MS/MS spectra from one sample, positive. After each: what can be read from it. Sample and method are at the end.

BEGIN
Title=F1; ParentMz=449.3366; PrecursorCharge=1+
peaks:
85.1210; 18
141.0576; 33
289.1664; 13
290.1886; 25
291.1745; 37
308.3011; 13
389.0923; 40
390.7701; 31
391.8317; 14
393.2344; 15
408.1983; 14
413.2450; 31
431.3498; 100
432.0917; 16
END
Best ion formula, uncertain: C26H45N2O4+. A better scan would help confirm this. Some main peaks are unassigned, so the spectrum may be mixed. Retention time: 813 s.

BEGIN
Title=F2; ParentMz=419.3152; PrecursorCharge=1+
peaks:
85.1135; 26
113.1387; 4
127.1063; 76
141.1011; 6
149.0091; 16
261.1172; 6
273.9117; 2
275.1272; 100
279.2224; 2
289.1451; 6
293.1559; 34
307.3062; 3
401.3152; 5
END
Best ion formula, uncertain: C26H43O4+. A better scan would help confirm this. Some main peaks are unassigned, so the spectrum may be mixed. Retention time: 803 s.

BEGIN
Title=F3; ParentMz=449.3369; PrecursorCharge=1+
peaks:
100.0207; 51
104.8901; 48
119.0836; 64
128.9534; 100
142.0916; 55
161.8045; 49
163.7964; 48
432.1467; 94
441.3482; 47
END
Best ion formula, uncertain: C26H45N2O4+. A better scan would help confirm this. Retention time: 799 s.

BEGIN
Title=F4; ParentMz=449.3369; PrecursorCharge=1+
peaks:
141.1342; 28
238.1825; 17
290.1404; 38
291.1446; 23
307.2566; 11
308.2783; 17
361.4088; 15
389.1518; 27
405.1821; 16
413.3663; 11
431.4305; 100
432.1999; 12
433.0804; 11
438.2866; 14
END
Best ion formula, uncertain: C26H45N2O4+. A better scan would help confirm this. Some main peaks are unassigned, so the spectrum may be mixed. Retention time: 800 s.

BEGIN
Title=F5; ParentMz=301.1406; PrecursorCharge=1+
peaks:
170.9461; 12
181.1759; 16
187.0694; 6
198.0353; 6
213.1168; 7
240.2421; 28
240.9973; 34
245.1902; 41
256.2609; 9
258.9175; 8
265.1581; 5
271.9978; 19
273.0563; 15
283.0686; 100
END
Best ion formula, uncertain: C16H22NaO4+. A better scan would help confirm this. Retention time: 802 s.

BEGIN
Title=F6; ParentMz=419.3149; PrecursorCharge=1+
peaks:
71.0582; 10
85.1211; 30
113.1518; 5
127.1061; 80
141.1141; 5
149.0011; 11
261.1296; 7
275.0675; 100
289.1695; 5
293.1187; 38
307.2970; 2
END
Best ion formula, uncertain: C26H43O4+. A better scan would help confirm this. Some main peaks are unassigned, so the spectrum may be mixed. Retention time: 793 s.

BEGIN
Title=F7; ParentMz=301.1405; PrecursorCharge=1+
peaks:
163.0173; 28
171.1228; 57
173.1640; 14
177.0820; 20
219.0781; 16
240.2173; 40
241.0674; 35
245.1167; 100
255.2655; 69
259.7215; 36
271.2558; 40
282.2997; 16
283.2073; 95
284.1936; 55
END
Best ion formula, uncertain: C16H22NaO4+. Retention time: 792 s.

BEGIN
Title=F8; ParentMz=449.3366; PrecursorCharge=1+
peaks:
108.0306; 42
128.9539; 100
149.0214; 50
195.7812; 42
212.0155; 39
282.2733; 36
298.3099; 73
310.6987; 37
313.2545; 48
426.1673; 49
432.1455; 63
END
Best ion formula, uncertain: C26H45N2O4+. A better scan would help confirm this. Retention time: 812 s.

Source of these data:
Species: Homo sapiens
This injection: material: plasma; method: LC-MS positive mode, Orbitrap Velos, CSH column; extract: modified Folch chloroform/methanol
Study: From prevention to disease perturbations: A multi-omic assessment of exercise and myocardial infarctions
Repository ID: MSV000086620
